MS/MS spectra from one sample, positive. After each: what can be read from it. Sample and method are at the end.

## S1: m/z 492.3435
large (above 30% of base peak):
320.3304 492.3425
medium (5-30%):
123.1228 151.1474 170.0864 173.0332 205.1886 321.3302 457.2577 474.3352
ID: Ion formula C25H51NO6P+; adduct and structure open. A better scan would help confirm this. RT = 399 s

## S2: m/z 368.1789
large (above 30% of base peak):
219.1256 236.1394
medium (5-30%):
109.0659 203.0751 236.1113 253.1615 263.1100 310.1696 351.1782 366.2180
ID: Ion formula probably C17H26N3O6+. A better scan would help confirm this. RT = 180 s.
Candidates for C17H25N3O6 [M+H]+, with the chance of each: CCCCCC(O)c1cnc2ccn(C3OC(CO)C(O)C3O)c(=O)n12 (in silico) 0.10; none of these 0.90
Peaks: 109.0659 C7H9O+; 219.1256 C13H17NO2+•; 236.1113 C9H18NO6+; 236.1394 C12H18N3O2+; 351.1782 C17H25N3O5+•

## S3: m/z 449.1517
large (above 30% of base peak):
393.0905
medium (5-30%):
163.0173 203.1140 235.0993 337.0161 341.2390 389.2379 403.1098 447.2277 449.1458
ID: Mass differences fit C2H6O to 403.1098, C4H8 to 393.0905. No formula scored well. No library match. RT = 282 s

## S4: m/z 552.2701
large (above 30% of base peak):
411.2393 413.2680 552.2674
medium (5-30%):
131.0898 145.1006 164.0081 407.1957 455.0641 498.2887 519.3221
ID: Ion formula C26H44NNaO8P+; adduct and structure open. This ion alone may not settle the call. RT = 352 s

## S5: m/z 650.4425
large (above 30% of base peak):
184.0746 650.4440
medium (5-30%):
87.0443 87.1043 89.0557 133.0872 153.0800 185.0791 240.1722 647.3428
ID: Likely the lipid PC 25:1;O (C33H64NO9P, [M+H]+). A better scan would help confirm this. RT = 409 s.
Peaks: 87.0443 C4H7O2+; 240.1722 C10H27NO3P+; 650.4440 precursor

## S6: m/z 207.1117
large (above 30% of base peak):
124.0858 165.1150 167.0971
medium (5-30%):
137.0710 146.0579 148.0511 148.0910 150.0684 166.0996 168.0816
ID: Ion formula probably C11H15N2O2+. RT = 531 s.
Peaks: 137.0710 C7H9N2O+; 148.0511 C9H8O2+•; 150.0684 C9H10O2+•; 165.1150 C10H15NO+•; 166.0996 C10H14O2+•

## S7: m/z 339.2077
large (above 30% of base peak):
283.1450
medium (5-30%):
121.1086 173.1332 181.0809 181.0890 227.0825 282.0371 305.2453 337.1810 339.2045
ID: Ion formula probably C21H27N2O2+. RT = 377 s.
Peaks: 173.1332 C13H17+; 181.0890 C13H11N+•; 227.0825 C13H11N2O2+; 283.1450 C17H19N2O2+; 339.2045 precursor

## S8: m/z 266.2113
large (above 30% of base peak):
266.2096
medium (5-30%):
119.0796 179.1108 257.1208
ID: Ion formula probably C16H28NO2+. RT = 323 s

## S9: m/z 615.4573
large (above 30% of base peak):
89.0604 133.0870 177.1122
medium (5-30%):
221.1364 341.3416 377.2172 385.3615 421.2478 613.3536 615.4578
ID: By mass alone: 89.0604 C4H9O2+. Often a marker: 89.0604 (polyethylene glycol unit); isomers are possible. Formula candidates: C33H63N2O8+ (score 0.08, explains 71%). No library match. RT = 483 s

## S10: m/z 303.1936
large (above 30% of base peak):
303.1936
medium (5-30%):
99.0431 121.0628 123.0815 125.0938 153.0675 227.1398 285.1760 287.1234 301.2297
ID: Ion formula probably C19H27O3+. A better scan would help confirm this. RT = 252 s

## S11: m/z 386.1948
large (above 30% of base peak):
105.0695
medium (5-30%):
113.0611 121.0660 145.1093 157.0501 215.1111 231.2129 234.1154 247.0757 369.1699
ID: Mass differences fit NH3 to 369.1699. By mass alone: 105.0695 C8H9+. No formula scored well. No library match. RT = 345 s

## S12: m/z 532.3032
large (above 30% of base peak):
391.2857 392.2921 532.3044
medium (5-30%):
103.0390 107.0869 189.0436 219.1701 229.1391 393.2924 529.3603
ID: Ion formula probably C26H47NO8P+. RT = 363 s.
Peaks: 103.0390 C4H7O3+; 391.2857 C24H39O4+; 392.2921 C20H43NO4P+; 532.3044 precursor

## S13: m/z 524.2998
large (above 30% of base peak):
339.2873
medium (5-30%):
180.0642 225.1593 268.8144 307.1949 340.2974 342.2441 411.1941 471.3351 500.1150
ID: Tentatively the lipid LPS 18:1 (C24H46NO9P, [M+H]+). RT = 350 s.
Peaks: 180.0642 C9H10NO3+; 339.2873 C21H39O3+; 342.2441 C22H32NO2+; 411.1941 C21H32O6P+

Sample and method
Organism: Homo sapiens
Instrument: maXis
Study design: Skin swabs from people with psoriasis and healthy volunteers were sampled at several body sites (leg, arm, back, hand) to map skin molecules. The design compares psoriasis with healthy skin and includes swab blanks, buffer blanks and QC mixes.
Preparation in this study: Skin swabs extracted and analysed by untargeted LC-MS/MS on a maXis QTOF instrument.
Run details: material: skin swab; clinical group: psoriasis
Dataset: Skin psoriasis molecular cartography study - full data - Subject 1-22
